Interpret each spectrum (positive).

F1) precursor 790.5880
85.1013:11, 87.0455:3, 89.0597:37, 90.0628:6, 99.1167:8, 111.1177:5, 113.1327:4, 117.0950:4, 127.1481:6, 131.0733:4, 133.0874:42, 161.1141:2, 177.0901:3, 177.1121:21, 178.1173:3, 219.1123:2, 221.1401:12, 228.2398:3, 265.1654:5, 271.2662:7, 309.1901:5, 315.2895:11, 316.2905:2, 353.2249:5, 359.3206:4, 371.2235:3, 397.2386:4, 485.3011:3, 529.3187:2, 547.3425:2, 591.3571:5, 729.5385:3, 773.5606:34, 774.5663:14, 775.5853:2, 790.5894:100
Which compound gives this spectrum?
Ion C39H84NO14+, likely [M+NH4]+ of C39H80O14; structure open. Class: Organooxygen compounds. (p = 0.87). Retention 5.9 min.
Chance of each structure for C39H80O14 [M+NH4]+: 37% CCCCCCCCCCCCCOCCOCCOCCOCCOCCOCCOCCOCCOCCOCCOCCOCCOCCO; 6% CC(C)CCCCCCCCCCOCCOCCOCCOCCOCCOCCOCCOCCOCCOCCOCCOCCOCCO; 57% other
Fragment ions: 790.5894: C39H84NO14+ (precursor); 773.5606: C39H81O14+; 729.5385: C37H77O13+; 397.2386: C25H33O4+; 371.2235: C23H31O4+; 315.2895: C19H39O3+; 309.1901: C14H29O7+; 265.1654: C12H25O6+; 221.1401: C10H21O5+; 177.1121: C8H17O4+; 133.0874: C6H13O3+; 127.1481: C9H19+; 113.1327: C8H17+; 111.1177: C8H15+; 99.1167: C7H15+; 89.0597: C4H9O2+; 87.0455: C4H7O2+; 85.1013: C6H13+

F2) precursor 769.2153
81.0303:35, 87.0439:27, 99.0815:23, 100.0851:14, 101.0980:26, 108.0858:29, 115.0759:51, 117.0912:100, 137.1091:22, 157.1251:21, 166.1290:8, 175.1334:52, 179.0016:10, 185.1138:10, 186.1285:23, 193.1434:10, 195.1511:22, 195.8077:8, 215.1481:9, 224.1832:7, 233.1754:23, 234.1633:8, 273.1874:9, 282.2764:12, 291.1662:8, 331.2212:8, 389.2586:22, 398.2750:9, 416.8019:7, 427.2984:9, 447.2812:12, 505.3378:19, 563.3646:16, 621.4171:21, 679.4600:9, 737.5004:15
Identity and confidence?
Fragments with one fitting formula: 99.0815 C6H11O+, 87.0439 C4H7O2+. Retention 9.8 min.

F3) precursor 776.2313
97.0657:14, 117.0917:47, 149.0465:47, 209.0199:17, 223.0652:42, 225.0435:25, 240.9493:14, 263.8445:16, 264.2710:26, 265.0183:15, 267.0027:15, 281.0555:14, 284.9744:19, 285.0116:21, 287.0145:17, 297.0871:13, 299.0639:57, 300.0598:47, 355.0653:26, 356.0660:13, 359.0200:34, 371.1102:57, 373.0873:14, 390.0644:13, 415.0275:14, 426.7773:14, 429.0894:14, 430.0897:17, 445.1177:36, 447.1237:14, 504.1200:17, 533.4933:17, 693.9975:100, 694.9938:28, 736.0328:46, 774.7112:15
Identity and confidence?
Likely siloxane background ion. This scan alone may not settle the call. (p = 0.93). Retention 9.0 min.

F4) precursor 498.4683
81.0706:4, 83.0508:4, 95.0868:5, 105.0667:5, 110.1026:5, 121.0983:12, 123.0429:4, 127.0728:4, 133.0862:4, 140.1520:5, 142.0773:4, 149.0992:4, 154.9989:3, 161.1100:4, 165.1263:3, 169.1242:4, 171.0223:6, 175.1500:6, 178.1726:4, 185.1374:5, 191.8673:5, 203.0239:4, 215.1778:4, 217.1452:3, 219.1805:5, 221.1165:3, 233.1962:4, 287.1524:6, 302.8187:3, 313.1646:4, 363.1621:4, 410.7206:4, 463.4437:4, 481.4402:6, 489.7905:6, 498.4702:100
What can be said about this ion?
Ion formula probably C34H60NO+. Retention 9.7 min.

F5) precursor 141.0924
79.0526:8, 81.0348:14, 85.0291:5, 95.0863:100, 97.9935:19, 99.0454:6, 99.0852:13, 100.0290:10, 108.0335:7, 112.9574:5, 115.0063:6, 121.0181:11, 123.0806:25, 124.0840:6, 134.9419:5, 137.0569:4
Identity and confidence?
Neutral losses: CH2O2 to 95.0863. Fragments with one fitting formula: 99.0454 C5H7O2+, 95.0863 C7H11+, 81.0348 C5H5O+. Retention 3.4 min.

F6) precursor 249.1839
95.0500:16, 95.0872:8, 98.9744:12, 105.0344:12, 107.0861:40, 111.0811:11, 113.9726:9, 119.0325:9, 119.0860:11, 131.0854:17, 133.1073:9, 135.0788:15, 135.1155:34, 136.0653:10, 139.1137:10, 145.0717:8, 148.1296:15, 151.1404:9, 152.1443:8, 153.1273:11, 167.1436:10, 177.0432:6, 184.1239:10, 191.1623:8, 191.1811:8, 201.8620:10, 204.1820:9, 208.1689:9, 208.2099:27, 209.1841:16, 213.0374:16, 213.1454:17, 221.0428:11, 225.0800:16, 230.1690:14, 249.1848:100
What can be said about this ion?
Fragments with one fitting formula: 131.0854 C10H11+, 119.0860 C9H11+, 107.0861 C8H11+, 95.0500 C6H7O+. Retention 4.3 min.

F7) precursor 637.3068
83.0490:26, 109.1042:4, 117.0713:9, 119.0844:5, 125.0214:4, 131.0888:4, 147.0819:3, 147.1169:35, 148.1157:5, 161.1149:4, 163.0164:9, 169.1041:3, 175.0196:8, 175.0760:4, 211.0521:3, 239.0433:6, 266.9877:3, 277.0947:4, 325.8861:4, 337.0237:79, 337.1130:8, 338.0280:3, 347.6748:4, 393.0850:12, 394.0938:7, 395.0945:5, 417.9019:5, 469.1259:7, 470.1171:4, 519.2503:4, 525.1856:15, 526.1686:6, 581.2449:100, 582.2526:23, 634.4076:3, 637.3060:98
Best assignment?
Ion formula probably C33H51O8P2+. (p = 0.70). Retention 7.1 min.
Fragment ions: 637.3060: C33H51O8P2+ (precursor); 582.2526: C29H44O8P2+•; 581.2449: C29H43O8P2+; 525.1856: C25H35O8P2+; 337.1130: C17H23O3P2+; 163.0164: C5H8O4P+; 147.1169: C11H15+; 117.0713: C9H9+; 83.0490: C5H7O+

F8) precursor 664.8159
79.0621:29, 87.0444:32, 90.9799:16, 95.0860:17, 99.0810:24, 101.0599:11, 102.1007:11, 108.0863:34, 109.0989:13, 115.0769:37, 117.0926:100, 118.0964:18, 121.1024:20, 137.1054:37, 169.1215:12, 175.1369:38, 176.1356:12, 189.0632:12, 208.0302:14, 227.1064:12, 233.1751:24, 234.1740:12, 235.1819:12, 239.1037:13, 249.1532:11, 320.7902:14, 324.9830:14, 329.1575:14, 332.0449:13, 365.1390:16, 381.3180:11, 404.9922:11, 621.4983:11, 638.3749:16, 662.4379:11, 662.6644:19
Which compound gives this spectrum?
Fragments with one fitting formula: 121.1024 C9H13+, 117.0926 C6H13O2+, 115.0769 C6H11O2+, 95.0860 C7H11+, 87.0444 C4H7O2+. Retention 8.5 min.

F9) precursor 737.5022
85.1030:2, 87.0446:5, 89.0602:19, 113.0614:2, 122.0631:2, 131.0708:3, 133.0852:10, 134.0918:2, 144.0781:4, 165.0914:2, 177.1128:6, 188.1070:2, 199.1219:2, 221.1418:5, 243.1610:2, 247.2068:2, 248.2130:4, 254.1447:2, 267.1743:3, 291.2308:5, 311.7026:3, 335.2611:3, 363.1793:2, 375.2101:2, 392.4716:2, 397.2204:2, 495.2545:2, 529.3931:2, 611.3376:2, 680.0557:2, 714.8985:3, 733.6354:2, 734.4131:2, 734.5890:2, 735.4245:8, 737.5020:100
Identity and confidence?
Ion formula probably C36H74NaO13+. (p = 0.58). Retention 5.6 min.
Chance of each structure for C36H74O13 [M+Na]+: 43% CCCCCCCCCCCCOCCOCCOCCOCCOCCOCCOCCOCCOCCOCCOCCOCCO; 57% other
Fragment ions: 737.5020: C36H74NaO13+ (precursor); 335.2611: C21H35O3+; 247.2068: C17H27O+; 243.1610: C13H23O4+; 177.1128: C8H17O4+; 165.0914: C10H13O2+; 131.0708: C6H11O3+; 89.0602: C4H9O2+; 87.0446: C4H7O2+

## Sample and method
Species: Homo sapiens
MS platform: maXis
Preparation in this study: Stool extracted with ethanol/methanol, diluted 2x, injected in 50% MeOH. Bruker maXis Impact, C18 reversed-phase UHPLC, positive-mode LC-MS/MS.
Sample: treatment: antibiotic use within <6 months; material: stool; clinical group: vaginal birth; extract: 90% EtOH
Study: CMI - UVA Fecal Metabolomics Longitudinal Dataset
Keywords: CMI, GNPS, Fecal, Metabolomics
Accession: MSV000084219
